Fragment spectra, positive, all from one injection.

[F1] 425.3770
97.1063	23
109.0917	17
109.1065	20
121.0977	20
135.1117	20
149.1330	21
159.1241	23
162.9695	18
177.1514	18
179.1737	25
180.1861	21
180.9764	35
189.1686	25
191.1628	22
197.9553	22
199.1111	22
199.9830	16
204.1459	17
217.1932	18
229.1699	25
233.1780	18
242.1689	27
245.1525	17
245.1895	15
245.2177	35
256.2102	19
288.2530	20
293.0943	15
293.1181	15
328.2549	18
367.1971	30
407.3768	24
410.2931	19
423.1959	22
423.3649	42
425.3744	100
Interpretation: Ion formula probably C30H49O+. Much of the strong signal is not assigned to this ion. Elutes at 9.1 min.

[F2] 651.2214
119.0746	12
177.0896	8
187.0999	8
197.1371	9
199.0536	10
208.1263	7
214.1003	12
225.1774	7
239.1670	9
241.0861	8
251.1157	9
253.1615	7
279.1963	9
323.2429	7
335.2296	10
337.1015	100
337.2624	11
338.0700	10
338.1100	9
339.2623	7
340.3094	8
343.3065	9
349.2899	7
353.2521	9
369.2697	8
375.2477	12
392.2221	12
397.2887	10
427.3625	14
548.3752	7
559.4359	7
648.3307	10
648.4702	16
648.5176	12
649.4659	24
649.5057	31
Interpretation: Composition C36H36NaO10+; not identified further. A better scan would help confirm this. Elutes at 8.8 min.

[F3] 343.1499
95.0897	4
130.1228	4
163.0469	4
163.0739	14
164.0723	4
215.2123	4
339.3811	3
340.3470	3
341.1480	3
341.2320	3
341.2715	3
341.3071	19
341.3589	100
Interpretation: Ion formula probably C20H23O5+. A better scan would help confirm this. Much of the strong signal is not assigned to this ion. Elutes at 8.9 min.

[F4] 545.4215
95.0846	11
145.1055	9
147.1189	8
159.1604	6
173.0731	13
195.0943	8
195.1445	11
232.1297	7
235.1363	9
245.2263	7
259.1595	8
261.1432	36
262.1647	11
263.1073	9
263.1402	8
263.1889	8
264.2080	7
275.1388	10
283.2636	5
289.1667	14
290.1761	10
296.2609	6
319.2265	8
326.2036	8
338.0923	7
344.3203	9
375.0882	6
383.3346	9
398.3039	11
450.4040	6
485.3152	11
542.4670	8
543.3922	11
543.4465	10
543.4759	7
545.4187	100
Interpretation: Ion formula probably C32H58NaO5+. Another ion of the same compound would help confirm this. Elutes at 9.0 min.

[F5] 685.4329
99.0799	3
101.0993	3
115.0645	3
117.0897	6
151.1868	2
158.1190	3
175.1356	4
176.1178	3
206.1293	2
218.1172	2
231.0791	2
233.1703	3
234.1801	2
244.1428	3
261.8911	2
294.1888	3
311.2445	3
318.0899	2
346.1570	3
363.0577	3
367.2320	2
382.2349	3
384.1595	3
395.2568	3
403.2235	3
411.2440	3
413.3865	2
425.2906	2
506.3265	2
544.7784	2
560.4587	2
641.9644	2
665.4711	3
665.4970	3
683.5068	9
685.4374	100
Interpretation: Composition C42H63NaO4P+; not identified further. Another ion of the same compound would help confirm this. Elutes at 8.9 min.

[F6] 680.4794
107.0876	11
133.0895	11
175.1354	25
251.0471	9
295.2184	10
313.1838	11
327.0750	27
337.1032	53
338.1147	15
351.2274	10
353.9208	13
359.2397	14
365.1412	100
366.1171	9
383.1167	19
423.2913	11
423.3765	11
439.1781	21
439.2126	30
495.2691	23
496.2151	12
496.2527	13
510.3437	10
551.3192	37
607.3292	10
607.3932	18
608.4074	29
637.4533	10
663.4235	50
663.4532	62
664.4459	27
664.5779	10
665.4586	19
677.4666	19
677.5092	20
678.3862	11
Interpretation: Ion formula probably C42H67NO4P+. A better scan would help confirm this. Elutes at 9.0 min.

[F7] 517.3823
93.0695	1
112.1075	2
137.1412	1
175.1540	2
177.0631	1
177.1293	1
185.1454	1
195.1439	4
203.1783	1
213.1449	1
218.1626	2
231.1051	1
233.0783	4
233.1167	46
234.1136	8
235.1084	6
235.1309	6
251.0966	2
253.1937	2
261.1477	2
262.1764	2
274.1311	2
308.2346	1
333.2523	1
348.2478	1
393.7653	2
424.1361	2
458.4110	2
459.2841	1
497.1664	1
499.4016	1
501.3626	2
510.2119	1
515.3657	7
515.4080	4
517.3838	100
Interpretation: Likely formula C30H54O5 ([M+Na]+, ion C30H54NaO5+). A better scan would help confirm this. Elutes at 8.8 min.
Assigned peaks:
- 517.3838 C30H54NaO5+ (precursor)
- 233.0783 C11H14NaO4+

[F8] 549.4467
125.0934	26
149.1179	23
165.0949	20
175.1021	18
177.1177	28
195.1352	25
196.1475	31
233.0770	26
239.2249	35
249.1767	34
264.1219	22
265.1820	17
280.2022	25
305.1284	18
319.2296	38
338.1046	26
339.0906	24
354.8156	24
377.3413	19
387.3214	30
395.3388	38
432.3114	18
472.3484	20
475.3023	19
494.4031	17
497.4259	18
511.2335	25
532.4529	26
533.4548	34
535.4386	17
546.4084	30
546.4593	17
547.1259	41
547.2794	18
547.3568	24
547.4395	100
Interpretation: Ion formula probably C32H62NaO5+. Another ion of the same compound would help confirm this. Much of the strong signal is not assigned to this ion. Elutes at 9.0 min.

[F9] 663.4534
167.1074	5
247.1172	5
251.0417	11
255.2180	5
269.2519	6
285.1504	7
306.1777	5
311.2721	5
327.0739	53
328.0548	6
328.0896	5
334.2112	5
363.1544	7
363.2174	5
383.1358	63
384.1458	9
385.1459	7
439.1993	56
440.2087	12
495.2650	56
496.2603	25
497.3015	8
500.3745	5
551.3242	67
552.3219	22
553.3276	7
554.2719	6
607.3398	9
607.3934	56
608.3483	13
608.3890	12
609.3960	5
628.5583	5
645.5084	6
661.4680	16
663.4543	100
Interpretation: Likely Tris(2,4-di-tert-butylphenyl)phosphate, CC(C)(C)c1ccc(OP(=O)(Oc2ccc(C(C)(C)C)cc2C(C)(C)C)Oc2ccc(C(C)(C)C)cc2C(C)(C)C)c(C(C)(C)C)c1 (C42H63O4P, [M+H]+). Elutes at 8.9 min.
Assigned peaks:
- 663.4543 C42H64O4P+ (precursor)
- 607.3934 C38H56O4P+ (C4H8 lost)
- 551.3242 C34H48O4P+
- 495.2650 C30H40O4P+
- 439.1993 C26H32O4P+
- 311.2721 C23H35+
Candidates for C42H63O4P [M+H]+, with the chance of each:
- 83% Tris(2,4-di-tert-butylphenyl)phosphate, CC(C)(C)c1ccc(OP(=O)(Oc2ccc(C(C)(C)C)cc2C(C)(C)C)Oc2ccc(C(C)(C)C)cc2C(C)(C)C)c(C(C)(C)C)c1
- 17% something else

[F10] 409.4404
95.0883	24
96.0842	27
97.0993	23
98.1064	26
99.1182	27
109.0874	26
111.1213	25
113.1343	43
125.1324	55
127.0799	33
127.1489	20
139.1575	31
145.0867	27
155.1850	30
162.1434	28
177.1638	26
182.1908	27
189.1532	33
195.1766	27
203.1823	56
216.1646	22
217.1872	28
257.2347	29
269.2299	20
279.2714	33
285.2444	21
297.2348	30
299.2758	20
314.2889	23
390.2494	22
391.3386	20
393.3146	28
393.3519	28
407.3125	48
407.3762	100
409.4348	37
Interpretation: Low-mass fragments fit 127.1489 C9H19+, 125.1324 C9H17+, 113.1343 C8H17+, 99.1182 C7H15+. Elutes at 8.8 min.

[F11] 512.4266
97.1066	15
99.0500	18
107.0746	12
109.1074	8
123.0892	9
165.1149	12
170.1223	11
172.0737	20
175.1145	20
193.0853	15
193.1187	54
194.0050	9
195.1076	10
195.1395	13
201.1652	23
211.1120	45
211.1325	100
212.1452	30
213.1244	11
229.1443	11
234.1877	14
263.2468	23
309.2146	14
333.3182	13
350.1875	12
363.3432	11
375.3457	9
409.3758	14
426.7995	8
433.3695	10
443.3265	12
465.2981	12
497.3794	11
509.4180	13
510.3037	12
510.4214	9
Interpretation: Ion formula probably C30H58NO5+. Another ion of the same compound would help confirm this. Elutes at 8.8 min.
Assigned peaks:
- 433.3695 C28H49O3+ (C2H9NO2 lost)
- 375.3457 C22H47O4+
- 333.3182 C23H41O+
- 234.1877 C15H24NO+
- 229.1443 C12H21O4+
- 212.1452 C15H18N+
- 211.1325 C12H19O3+
- 211.1120 C15H15O+
- 201.1652 C15H21+
- 195.1395 C12H19O2+
- 193.0853 C11H13O3+

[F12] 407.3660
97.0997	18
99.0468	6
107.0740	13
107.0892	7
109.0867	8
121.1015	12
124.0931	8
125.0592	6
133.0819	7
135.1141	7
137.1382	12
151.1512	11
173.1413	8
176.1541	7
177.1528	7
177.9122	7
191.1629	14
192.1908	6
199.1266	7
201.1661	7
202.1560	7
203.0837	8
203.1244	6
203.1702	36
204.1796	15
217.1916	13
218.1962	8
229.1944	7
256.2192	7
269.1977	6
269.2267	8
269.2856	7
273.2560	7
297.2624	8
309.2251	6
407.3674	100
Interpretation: Ion formula probably C30H47+. A better scan would help confirm this. Elutes at 9.0 min.

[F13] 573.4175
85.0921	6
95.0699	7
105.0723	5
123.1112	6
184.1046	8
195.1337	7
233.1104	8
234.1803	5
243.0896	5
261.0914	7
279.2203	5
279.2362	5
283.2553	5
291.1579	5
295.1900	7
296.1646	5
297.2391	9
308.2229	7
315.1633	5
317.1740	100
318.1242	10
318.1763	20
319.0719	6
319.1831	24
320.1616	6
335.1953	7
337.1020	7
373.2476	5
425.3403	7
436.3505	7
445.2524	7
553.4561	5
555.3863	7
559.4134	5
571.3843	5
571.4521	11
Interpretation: Ion formula probably C33H58NaO6+. A better scan would help confirm this. Elutes at 8.8 min.
Assigned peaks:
- 445.2524 C24H38NaO6+
- 425.3403 C27H46NaO2+
- 317.1740 C17H26NaO4+
- 297.2391 C16H34NaO3+
- 195.1337 C10H20NaO2+

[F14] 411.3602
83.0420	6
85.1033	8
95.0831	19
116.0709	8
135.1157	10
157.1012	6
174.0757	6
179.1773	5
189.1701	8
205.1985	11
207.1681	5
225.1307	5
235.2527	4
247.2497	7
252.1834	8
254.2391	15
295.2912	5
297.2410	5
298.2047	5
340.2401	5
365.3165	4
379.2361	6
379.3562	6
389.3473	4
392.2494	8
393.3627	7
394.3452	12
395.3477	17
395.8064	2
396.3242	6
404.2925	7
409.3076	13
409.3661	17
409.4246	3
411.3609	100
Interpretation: Ion formula probably C29H47O+. A better scan would help confirm this. Elutes at 9.0 min.

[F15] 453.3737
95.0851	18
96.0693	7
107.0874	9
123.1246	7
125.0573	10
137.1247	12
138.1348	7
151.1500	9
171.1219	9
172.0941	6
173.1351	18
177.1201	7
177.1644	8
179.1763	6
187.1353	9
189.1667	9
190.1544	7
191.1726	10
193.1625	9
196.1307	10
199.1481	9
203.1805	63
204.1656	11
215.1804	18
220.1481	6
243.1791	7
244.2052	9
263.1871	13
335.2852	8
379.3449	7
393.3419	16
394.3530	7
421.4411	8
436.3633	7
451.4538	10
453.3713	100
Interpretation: Ion formula probably C31H49O2+. A better scan would help confirm this. Elutes at 9.0 min.

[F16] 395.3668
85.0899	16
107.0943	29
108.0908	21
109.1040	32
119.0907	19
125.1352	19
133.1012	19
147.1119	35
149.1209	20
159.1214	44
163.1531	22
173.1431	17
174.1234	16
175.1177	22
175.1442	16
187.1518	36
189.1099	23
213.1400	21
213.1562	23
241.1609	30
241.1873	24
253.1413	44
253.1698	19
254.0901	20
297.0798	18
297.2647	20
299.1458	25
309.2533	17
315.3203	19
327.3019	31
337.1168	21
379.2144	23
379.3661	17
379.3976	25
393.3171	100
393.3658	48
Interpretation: Ion formula probably C29H47+. A better scan would help confirm this. Much of the strong signal is not assigned to this ion. Elutes at 9.0 min.

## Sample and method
Organism or sample type: Homo sapiens
Mass spectrometer: maXis
Preparation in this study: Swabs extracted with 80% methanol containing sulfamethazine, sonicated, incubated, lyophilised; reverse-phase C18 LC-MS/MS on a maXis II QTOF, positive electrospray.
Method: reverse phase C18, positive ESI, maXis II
Treatment: decomposition of donor body outdoors
Extract: 80% methanol
Material: skin swab
Clinical group: deceased
Title: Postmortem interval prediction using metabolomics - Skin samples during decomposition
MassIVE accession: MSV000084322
